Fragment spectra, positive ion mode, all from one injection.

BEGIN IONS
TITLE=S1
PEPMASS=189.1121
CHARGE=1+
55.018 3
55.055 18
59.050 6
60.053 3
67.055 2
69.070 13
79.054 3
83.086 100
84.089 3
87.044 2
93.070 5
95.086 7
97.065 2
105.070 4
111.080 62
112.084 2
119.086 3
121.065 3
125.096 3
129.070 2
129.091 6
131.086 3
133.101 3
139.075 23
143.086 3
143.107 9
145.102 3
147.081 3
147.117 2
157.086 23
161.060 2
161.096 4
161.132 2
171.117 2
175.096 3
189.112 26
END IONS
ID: Mass differences fit CH4O to 157.086. Tentatively Azelaic acid, O=C(O)CCCCCCCC(=O)O or a related isomer (C9H16O4, [M+H]+). Elutes at 156 s.
Chance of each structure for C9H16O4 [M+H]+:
  Suberic acid monomethyl ester, COC(=O)CCCCCCC(=O)O 0.08
  Azelaic acid, O=C(O)CCCCCCCC(=O)O 0.04
  not listed 0.88

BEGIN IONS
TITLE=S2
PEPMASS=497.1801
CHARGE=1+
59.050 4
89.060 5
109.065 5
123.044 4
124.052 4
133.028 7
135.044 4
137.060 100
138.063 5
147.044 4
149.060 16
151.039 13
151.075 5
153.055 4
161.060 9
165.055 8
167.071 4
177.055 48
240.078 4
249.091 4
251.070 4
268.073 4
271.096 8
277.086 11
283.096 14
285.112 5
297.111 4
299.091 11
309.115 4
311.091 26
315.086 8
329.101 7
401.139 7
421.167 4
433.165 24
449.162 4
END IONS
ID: Mass differences fit CH2O2 + H2O to 433.165. Ion C27H29O9+, likely [M+H]+ of C27H28O9; structure open. Elutes at 156 s.

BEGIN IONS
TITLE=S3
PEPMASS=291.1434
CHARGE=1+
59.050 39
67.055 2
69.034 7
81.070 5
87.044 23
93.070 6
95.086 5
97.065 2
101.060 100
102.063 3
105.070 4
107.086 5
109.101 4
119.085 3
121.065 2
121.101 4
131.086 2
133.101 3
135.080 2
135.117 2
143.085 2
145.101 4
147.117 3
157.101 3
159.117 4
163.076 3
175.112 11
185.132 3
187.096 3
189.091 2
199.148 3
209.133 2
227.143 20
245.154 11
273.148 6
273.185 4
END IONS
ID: Ion C13H23O7+, likely [M+H]+ of C13H22O7; structure open. Elutes at 157 s.
Chance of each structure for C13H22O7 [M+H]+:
  COC(=O)CC(C)OC(=O)CC(C)OC(=O)CC(C)O 0.19
  3-[3-(4-hydroxybutanoyloxy)pentanoyloxy]butanoic acid, CCC(CC(=O)OC(C)CC(=O)O)OC(=O)CCCO 0.04
  not listed 0.77

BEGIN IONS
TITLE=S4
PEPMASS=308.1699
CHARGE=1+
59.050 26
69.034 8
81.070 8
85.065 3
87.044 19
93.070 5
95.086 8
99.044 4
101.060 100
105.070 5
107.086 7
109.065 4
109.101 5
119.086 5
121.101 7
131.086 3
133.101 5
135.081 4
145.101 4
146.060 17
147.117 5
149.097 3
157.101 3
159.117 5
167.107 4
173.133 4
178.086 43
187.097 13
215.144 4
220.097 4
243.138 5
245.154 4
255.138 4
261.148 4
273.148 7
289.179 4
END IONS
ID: Ion formula probably C13H26NO7+. Elutes at 157 s.
Chance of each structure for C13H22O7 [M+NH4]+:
  COC(=O)CC(C)OC(=O)CC(C)OC(=O)CC(C)O 0.07
  COC(=O)C(O)C1OC(C)(C)OC1C1COC(C)(C)O1 0.05
  not listed 0.88

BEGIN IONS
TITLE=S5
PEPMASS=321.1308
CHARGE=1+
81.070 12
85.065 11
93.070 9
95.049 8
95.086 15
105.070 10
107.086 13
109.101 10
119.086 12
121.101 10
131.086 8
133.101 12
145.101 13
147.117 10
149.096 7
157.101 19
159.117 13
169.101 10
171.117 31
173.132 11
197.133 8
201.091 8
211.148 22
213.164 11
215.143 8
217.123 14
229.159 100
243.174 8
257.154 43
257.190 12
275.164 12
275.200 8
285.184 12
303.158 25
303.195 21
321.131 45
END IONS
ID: Ion C15H22NaO6+, likely [M+Na]+ of C15H22O6; structure open. Elutes at 158 s.

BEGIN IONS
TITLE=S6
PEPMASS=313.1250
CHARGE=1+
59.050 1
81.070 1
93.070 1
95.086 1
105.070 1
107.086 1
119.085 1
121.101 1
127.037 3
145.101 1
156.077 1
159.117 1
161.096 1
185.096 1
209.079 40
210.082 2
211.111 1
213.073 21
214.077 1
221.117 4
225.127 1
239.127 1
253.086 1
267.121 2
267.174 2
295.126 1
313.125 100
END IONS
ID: [M+Na]+ of C13H22O7; best candidate, uncertain: COC(=O)CC(C)OC(=O)CC(C)OC(=O)CC(C)O. Elutes at 158 s.
Chance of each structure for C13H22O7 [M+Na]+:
  COC(=O)CC(C)OC(=O)CC(C)OC(=O)CC(C)O 0.59
  not listed 0.41

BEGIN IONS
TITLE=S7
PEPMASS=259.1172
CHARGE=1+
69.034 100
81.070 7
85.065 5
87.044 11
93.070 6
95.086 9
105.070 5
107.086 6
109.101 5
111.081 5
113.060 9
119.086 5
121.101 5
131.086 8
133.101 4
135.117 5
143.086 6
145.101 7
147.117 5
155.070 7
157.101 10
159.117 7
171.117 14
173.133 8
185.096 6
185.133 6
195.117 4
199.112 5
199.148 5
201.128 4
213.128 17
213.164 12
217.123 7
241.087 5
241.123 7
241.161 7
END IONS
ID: Ion formula probably C12H19O6+. Elutes at 161 s.

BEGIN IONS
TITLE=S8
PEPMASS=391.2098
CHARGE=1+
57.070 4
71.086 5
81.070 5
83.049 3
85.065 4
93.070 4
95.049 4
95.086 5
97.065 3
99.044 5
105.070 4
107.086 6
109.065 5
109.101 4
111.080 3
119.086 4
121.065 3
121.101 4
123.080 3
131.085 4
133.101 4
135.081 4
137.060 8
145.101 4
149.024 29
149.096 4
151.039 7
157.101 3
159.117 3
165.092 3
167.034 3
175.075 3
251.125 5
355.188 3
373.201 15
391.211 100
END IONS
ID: Mass differences fit 2 H2O to 355.188. Ion C20H32NaO6+, likely [M+Na]+ of C20H32O6; structure open. This scan alone may not settle the call. Elutes at 163 s.

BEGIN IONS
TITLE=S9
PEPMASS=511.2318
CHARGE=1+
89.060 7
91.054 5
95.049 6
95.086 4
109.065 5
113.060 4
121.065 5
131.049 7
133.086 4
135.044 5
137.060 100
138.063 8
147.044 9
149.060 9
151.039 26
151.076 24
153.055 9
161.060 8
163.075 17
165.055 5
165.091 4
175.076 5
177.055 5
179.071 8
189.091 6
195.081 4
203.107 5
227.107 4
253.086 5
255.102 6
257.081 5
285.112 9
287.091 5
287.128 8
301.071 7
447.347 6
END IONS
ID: Small ions: 95.049 C6H7O+, 89.060 C4H9O2+. Ranked ion formulas (unconfirmed): C29H35O8+ (score 0.77, explains 92%). Elutes at 164 s.

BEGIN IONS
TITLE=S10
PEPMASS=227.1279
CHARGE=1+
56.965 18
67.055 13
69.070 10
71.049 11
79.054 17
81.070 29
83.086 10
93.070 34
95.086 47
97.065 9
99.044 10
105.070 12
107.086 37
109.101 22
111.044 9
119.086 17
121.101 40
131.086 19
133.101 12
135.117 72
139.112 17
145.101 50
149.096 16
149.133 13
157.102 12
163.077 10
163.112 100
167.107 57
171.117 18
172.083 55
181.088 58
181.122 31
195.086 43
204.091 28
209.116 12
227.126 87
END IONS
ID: Mass differences fit CH2O2 to 181.122, C2H4O2 to 167.107, CH2O2 + H2O to 163.112, C5H8O4 to 95.086. Small ions: 163.112 C11H15O+, 107.086 C8H11+, 95.086 C7H11+. Elutes at 166 s.

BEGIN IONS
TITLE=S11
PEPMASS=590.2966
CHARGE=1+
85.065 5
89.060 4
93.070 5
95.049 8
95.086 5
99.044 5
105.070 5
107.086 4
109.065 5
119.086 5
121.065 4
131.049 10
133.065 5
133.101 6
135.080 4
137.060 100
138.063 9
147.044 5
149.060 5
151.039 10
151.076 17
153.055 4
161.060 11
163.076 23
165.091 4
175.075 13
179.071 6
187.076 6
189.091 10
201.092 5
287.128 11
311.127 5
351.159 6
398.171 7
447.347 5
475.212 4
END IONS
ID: Ion formula probably C31H44NO10+. Elutes at 169 s.

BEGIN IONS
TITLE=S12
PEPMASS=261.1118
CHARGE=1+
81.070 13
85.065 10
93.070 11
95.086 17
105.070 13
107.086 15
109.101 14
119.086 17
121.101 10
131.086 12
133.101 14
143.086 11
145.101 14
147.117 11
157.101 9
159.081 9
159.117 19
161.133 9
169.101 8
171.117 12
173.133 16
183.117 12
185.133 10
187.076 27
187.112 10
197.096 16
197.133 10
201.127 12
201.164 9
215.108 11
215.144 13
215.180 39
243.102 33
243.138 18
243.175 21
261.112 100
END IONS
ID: Mass differences fit H2O to 243.102, CH2O2 to 215.108, CH2O2 + H2O to 197.096, C2H2O3 to 187.112. Ion formula C15H17O4+; adduct and structure open. Elutes at 172 s.

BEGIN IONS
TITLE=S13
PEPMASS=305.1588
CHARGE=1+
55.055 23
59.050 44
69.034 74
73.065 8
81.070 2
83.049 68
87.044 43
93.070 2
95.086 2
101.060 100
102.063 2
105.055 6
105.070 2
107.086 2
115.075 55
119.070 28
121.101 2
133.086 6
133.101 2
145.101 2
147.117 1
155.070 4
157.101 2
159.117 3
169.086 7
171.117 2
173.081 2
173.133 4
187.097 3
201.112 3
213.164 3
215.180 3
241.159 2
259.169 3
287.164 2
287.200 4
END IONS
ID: Ion C14H25O7+, likely [M+H]+ of C14H24O7; structure open. Elutes at 176 s.

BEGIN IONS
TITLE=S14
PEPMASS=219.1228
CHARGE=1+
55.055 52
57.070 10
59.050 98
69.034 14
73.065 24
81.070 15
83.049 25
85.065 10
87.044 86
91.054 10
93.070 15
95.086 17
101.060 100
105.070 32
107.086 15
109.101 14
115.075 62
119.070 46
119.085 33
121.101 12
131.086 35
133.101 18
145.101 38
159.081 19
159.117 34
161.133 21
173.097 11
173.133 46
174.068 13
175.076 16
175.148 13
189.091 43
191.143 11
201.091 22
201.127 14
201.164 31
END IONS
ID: Mass differences fit C6H10O4 to 73.065. Ion formula probably C10H19O5+. Elutes at 177 s.

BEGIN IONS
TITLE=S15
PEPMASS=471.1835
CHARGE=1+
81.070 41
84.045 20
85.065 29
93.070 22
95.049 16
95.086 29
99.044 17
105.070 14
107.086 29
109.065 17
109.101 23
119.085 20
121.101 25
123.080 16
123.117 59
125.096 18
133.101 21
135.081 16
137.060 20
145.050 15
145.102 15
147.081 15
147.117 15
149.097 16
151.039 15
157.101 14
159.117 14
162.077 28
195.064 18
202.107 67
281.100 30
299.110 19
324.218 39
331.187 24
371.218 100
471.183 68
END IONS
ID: Ion formula C20H32NaO11+; adduct and structure open. Another ion of the same compound would help confirm this. Elutes at 180 s.

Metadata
Source given for the study: environmental samples
MS platform: Q Exactive
Preparation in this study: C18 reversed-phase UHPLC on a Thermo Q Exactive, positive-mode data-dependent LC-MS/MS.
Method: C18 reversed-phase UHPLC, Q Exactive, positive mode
Title: EMP 500 Metabolomics
Repository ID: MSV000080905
